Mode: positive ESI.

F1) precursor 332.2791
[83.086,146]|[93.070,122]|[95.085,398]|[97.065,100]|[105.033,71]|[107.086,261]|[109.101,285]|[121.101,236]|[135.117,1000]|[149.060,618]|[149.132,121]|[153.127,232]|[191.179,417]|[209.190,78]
Tentative composition C18H38NO4+. Retention time: 10.6 min.
Annotated peaks: 83.086 C6H11+; 93.070 C7H9+; 95.085 C7H11+; 97.065 C6H9O+; 105.033 C7H5O+; 107.086 C8H11+; 109.101 C8H13+; 121.101 C9H13+; 135.117 C10H15+; 149.132 C11H17+; 153.127 C10H17O+
Chance of each structure for C18H34O4 [M+NH4]+: CC(C)CC(C)(C#CC(C)(CC(C)C)OCCO)OCCO (20%); other (80%)

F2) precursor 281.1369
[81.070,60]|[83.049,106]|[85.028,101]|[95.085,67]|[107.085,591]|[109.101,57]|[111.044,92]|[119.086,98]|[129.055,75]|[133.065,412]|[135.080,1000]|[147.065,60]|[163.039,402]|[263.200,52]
Tentative composition C15H21O5+. Retention time: 10.7 min.
Annotated peaks: 81.070 C6H9+; 83.049 C5H7O+; 85.028 C4H5O2+; 95.085 C7H11+; 107.085 C8H11+; 109.101 C8H13+; 111.044 C6H7O2+; 119.086 C9H11+; 129.055 C6H9O3+; 133.065 C9H9O+; 135.080 C9H11O+; 147.065 C6H11O4+; 163.039 C9H7O3+

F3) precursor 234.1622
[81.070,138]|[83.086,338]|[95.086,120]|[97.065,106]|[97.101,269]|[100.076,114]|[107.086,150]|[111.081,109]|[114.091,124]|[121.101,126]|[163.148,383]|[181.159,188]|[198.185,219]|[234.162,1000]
Tentative composition C12H25ClNO+. Retention time: 11.0 min.
Annotated peaks: 81.070 C6H9+; 83.086 C6H11+; 95.086 C7H11+; 97.065 C6H9O+; 97.101 C7H13+; 100.076 C5H10NO+; 107.086 C8H11+; 111.081 C7H11O+; 114.091 C6H12NO+; 121.101 C9H13+; 198.185 C12H24NO+; 234.162 precursor

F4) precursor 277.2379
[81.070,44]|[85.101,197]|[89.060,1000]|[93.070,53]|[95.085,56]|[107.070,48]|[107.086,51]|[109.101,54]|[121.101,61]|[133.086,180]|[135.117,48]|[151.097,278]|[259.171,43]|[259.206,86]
[M+H]+ of C15H32O4; best candidate, uncertain: 2-[2-(2-nonoxyethoxy)ethoxy]ethanol, CCCCCCCCCOCCOCCOCCO. Retention time: 11.2 min.
Annotated peaks: 81.070 C6H9+; 85.101 C6H13+; 93.070 C7H9+; 95.085 C7H11+; 107.070 C4H11O3+; 107.086 C8H11+; 109.101 C8H13+; 121.101 C9H13+; 135.117 C10H15+; 151.097 C6H15O4+
Chance of each structure for C15H32O4 [M+H]+: 2-[2-(2-nonoxyethoxy)ethoxy]ethanol, CCCCCCCCCOCCOCCOCCO (64%); other (36%)

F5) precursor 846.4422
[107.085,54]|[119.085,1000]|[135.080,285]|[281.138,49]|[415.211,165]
Small ions: 119.085 C9H11+, 107.085 C8H11+. Retention time: 10.5 min.

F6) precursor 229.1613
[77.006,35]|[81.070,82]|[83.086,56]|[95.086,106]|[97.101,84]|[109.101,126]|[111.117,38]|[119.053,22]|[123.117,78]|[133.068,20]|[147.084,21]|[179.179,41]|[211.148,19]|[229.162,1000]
Likely formula C13H24OS ([M+H]+, ion C13H25OS+). Retention time: 11.0 min.
Annotated peaks: 77.006 C2H5OS+; 81.070 C6H9+; 83.086 C6H11+; 95.086 C7H11+; 97.101 C7H13+; 109.101 C8H13+; 111.117 C8H15+; 119.053 C5H11OS+; 123.117 C9H15+; 133.068 C6H13OS+; 147.084 C7H15OS+; 179.179 C13H23+; 229.162 precursor

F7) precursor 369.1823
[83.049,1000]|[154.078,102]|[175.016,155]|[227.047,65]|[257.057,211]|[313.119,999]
Tentative composition C21H25N2O4+. Retention time: 11.1 min.
Annotated peaks: 83.049 C5H7O+; 154.078 C12H10+•; 257.057 C13H9N2O4+; 313.119 C17H17N2O4+

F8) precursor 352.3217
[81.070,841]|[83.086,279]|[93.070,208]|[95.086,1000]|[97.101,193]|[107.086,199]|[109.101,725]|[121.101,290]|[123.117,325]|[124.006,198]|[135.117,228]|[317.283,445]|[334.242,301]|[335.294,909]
Likely formula C22H38O2 ([M+NH4]+, ion C22H42NO2+). Retention time: 11.0 min.
Annotated peaks: 81.070 C6H9+; 83.086 C6H11+; 93.070 C7H9+; 95.086 C7H11+; 97.101 C7H13+; 107.086 C8H11+; 109.101 C8H13+; 121.101 C9H13+; 123.117 C9H15+; 135.117 C10H15+; 317.283 C22H37O+; 335.294 C22H39O2+

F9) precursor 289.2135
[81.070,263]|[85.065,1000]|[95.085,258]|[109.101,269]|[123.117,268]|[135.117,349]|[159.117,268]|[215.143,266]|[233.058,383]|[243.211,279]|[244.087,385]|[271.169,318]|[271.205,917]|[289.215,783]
Small ions: 135.117 C10H15+, 123.117 C9H15+, 109.101 C8H13+, 95.085 C7H11+, 81.070 C6H9+. Retention time: 10.7 min.

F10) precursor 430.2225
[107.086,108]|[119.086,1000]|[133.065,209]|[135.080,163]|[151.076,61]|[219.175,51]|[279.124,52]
Likely formula C24H28O6 ([M+NH4]+, ion C24H32NO6+). Retention time: 11.0 min.
Annotated peaks: 107.086 C8H11+; 119.086 C9H11+; 133.065 C9H9O+; 135.080 C9H11O+; 151.076 C9H11O2+; 219.175 C15H23O+; 279.124 C15H19O5+

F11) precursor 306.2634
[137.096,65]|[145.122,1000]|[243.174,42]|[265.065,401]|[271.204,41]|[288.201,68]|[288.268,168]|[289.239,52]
Tentative composition C16H36NO4+. Retention time: 10.6 min.
Annotated peaks: 137.096 C9H13O+; 145.122 C8H17O2+; 289.239 C16H33O4+

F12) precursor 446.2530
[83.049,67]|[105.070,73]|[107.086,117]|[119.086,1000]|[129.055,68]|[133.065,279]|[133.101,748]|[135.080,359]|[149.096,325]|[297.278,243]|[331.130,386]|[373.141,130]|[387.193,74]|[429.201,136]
Likely formula C25H32O6 ([M+NH4]+, ion C25H36NO6+). Retention time: 10.9 min.
Annotated peaks: 83.049 C5H7O+; 105.070 C8H9+; 107.086 C8H11+; 119.086 C9H11+; 129.055 C6H9O3+; 133.065 C9H9O+; 133.101 C10H13+; 135.080 C9H11O+; 149.096 C10H13O+
Chance of each structure for C25H32O6 [M+NH4]+: Cc1ccc(C2OC3COC(c4ccc(C(C)C)cc4)OC3C(C(O)CO)O2)cc1C (12%); Cc1ccc(C2OCC3OC(c4ccc(C(C)C)cc4)OC(C(O)CO)C3O2)cc1C (4%); other (84%)

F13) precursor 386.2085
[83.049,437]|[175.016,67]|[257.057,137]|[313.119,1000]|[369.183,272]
Tentative composition C19H33NO5P+. Retention time: 11.1 min.
Annotated peaks: 83.049 C5H7O+; 175.016 C6H8O4P+; 257.057 C11H14O5P+; 313.119 C15H22O5P+; 369.183 C19H30O5P+

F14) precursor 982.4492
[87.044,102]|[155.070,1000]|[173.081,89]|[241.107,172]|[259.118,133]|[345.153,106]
Likely formula C44H68O23 ([M+NH4]+, ion C44H72NO23+). Retention time: 10.7 min.
Annotated peaks: 87.044 C4H7O2+; 155.070 C8H11O3+; 173.081 C8H13O4+; 241.107 C12H17O5+; 259.118 C12H19O6+; 345.153 C16H25O8+
Chance of each structure for C44H68O23 [M+NH4]+: CC(O)CC(=O)OC(C)CC(=O)OC(C)CC(=O)OC(C)CC(=O)OC(C)CC(=O)OC(C)CC(=O)OC(C)CC(=O)OC(C)CC(=O)OC(C)CC(=O)OC(C)CC(=O)OC(C)CC(=O)O (in silico) (20%); other (80%)

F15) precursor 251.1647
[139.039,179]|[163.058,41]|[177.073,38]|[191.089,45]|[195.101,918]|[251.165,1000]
[M+H]+ of C15H22O3; best candidate, uncertain: 3,5-Di-Tert-Butyl-4-Hydroxybenzoic Acid, CC(C)(C)c1cc(C(=O)O)cc(C(C)(C)C)c1O. Likely class: Benzene and substituted derivatives. Retention time: 10.8 min.
Annotated peaks: 139.039 C7H7O3+; 195.101 C11H15O3+; 251.165 precursor
Chance of each structure for C15H22O3 [M+H]+: 3,5-Di-Tert-Butyl-4-Hydroxybenzoic Acid, CC(C)(C)c1cc(C(=O)O)cc(C(C)(C)C)c1O (57%); other (43%)

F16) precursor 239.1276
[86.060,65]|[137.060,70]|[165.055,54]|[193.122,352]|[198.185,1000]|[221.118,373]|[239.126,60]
Likely formula C13H18O4 ([M+H]+, ion C13H19O4+). Some main peaks are unassigned, so the spectrum may be mixed. Retention time: 11.0 min.

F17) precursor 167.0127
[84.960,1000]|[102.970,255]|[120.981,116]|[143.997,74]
Reads as inorganic or metal-containing ion. Retention time: 10.8 min.

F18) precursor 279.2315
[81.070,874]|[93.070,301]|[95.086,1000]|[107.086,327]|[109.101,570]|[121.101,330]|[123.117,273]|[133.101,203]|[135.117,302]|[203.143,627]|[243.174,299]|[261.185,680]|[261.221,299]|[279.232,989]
Probably FA 18:3, C18H30O2, as [M+H]+. Retention time: 10.7 min.
Annotated peaks: 81.070 C6H9+; 93.070 C7H9+; 95.086 C7H11+; 107.086 C8H11+; 109.101 C8H13+; 121.101 C9H13+; 123.117 C9H15+; 133.101 C10H13+; 135.117 C10H15+; 261.221 C18H29O+; 279.232 precursor

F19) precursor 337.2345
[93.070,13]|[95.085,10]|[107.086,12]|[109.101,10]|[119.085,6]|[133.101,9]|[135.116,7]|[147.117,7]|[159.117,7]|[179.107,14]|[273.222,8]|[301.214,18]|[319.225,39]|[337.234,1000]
Tentative composition C18H34NaO4+. Retention time: 10.7 min.
Annotated peaks: 93.070 C7H9+; 95.085 C7H11+; 107.086 C8H11+; 109.101 C8H13+; 119.085 C9H11+; 133.101 C10H13+; 135.116 C10H15+; 147.117 C11H15+; 159.117 C12H15+; 179.107 C11H15O2+; 319.225 C18H32NaO3+; 337.234 precursor

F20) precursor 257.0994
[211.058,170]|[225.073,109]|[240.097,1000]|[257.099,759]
Likely formula C16H16OS ([M+H]+, ion C16H17OS+). Retention time: 11.2 min.
Annotated peaks: 211.058 C14H11S+; 225.073 C15H13S+; 240.097 C16H16S+•; 257.099 precursor
Chance of each structure for C16H16OS [M+H]+: 3-ethyl-8-methyl-6H-benzo[c]thiochromene 5-oxide, CCc1ccc2c(c1)S(=O)Cc1cc(C)ccc1-2 (4%); 2,9,9-trimethylthioxanthene 10-oxide, Cc1ccc2c(c1)C(C)(C)c1ccccc1S2=O (3%); CCc1ccc2c(c1)S(=O)c1cc(CC)ccc1-2 (in silico) (3%); other (90%)

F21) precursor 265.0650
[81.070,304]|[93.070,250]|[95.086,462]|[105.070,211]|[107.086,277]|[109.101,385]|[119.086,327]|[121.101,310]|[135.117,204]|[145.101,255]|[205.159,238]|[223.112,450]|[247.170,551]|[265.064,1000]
Small ions: 145.101 C11H13+, 119.086 C9H11+, 107.086 C8H11+, 105.070 C8H9+, 95.086 C7H11+, 93.070 C7H9+, 81.070 C6H9+. Retention time: 10.7 min.

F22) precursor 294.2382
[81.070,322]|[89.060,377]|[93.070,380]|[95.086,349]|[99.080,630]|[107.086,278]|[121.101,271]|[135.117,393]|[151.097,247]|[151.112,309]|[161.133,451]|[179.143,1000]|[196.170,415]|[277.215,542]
Small ions: 93.070 C7H9+, 89.060 C4H9O2+, 81.070 C6H9+. Often a marker: 89.060 (polyethylene glycol unit); isomers are possible. Retention time: 11.2 min.

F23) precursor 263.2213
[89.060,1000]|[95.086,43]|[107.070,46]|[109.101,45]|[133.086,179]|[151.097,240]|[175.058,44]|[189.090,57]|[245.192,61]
[M+H]+ of C14H30O4, probably 2-[2-(2-octoxyethoxy)ethoxy]ethanol, CCCCCCCCOCCOCCOCCO. Likely class: Organooxygen compounds. Retention time: 10.6 min.
Annotated peaks: 95.086 C7H11+; 107.070 C4H11O3+ (*OCCOCCO); 109.101 C8H13+; 151.097 C6H15O4+ (*OCCOCCOCCO)
Chance of each structure for C14H30O4 [M+H]+: 2-[2-(2-octoxyethoxy)ethoxy]ethanol, CCCCCCCCOCCOCCOCCO (74%); 2-[2-[2-(2-ethylhexoxy)ethoxy]ethoxy]ethanol, CCCCC(CC)COCCOCCOCCO (3%); other (23%)

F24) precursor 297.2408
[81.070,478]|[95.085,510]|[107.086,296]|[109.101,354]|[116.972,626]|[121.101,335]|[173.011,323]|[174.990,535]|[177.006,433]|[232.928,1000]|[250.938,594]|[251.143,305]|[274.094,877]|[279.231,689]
Ion formula C18H33O3+; adduct and structure open. This scan alone may not settle the call. Some main peaks are unassigned, so the spectrum may be mixed. Retention time: 10.8 min.

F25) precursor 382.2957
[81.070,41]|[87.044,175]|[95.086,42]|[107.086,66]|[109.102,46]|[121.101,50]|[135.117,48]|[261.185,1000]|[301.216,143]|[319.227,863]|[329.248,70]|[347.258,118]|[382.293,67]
Likely formula C22H36O4 ([M+NH4]+, ion C22H40NO4+). Retention time: 10.9 min.
Annotated peaks: 81.070 C6H9+; 87.044 C4H7O2+; 95.086 C7H11+; 107.086 C8H11+; 109.102 C8H13+; 121.101 C9H13+; 135.117 C10H15+; 301.216 C20H29O2+; 319.227 C20H31O3+; 329.248 C22H33O2+; 347.258 C22H35O3+; 382.293 precursor

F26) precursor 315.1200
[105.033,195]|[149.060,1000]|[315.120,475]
Formula candidates: C13H19N2O7+ 0.09; C16H20NaO5+ 0.08. Retention time: 10.8 min.

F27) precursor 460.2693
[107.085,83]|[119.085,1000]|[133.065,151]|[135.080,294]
Tentative composition C26H38NO6+. This scan alone may not settle the call. Retention time: 10.9 min.
Annotated peaks: 107.085 C8H11+; 119.085 C9H11+; 133.065 C9H9O+; 135.080 C9H11O+

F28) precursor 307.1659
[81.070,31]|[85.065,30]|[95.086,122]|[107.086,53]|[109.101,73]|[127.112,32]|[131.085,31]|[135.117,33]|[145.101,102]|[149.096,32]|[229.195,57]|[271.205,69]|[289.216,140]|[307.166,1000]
Small ions: 145.101 C11H13+, 135.117 C10H15+, 131.085 C10H11+, 109.101 C8H13+, 107.086 C8H11+, 95.086 C7H11+, 81.070 C6H9+. Retention time: 11.1 min.

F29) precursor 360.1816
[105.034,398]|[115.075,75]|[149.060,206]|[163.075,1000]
[M+NH4]+ of C20H22O5; probably Di(propylene glycol) dibenzoate, CC(COCC(C)OC(=O)c1ccccc1)OC(=O)c1ccccc1 or a near isomer. Likely class: Benzene and substituted derivatives. Retention time: 10.9 min.
Annotated peaks: 105.034 C7H5O+; 115.075 C6H11O2+; 149.060 C9H9O2+; 163.075 C10H11O2+
Chance of each structure for C20H22O5 [M+NH4]+: Di(propylene glycol) dibenzoate, CC(COCC(C)OC(=O)c1ccccc1)OC(=O)c1ccccc1 (29%); 2-(2-benzoyloxypropoxy)propyl benzoate, CC(COC(=O)c1ccccc1)OCC(C)OC(=O)c1ccccc1 (14%); 2-(1-benzoyloxypropan-2-yloxy)propyl benzoate, CC(COC(=O)c1ccccc1)OC(C)COC(=O)c1ccccc1 (6%); 3-(3-benzoyloxypropoxy)propyl benzoate, O=C(OCCCOCCCOC(=O)c1ccccc1)c1ccccc1 (4%); other (47%)
